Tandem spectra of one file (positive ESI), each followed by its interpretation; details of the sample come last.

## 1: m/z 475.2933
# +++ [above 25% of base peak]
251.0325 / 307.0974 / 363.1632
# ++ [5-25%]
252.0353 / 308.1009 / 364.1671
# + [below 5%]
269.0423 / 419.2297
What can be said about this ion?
Best ion formula, uncertain: C26H35N8O+. Another ion of the same compound would help confirm this. Much of the strong signal is not assigned to this ion. It comes off at 5.6 min.

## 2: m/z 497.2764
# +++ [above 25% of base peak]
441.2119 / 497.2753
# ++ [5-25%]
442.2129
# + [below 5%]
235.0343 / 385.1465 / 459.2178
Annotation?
Neutral losses: C4H8 to 441.2119. Best ion formula, uncertain: C26H34N8NaO+. A better scan would help confirm this. It comes off at 5.7 min.

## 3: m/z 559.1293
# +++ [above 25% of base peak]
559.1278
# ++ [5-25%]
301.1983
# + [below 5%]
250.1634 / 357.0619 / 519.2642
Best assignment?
Best ion formula, uncertain: C26H25ClN6NaO3S+. A better scan would help confirm this. It comes off at 6.2 min.

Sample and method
Species named by the depositors: Skin microbe isolates
Mass spectrometer: impact HD
Medium: TSB
Material: culture extract of skin isolate
Extract: SPE HLB, 100% MeOH elution
Setting: human skin isolate
Project: Human Skin Microbiome Isolates
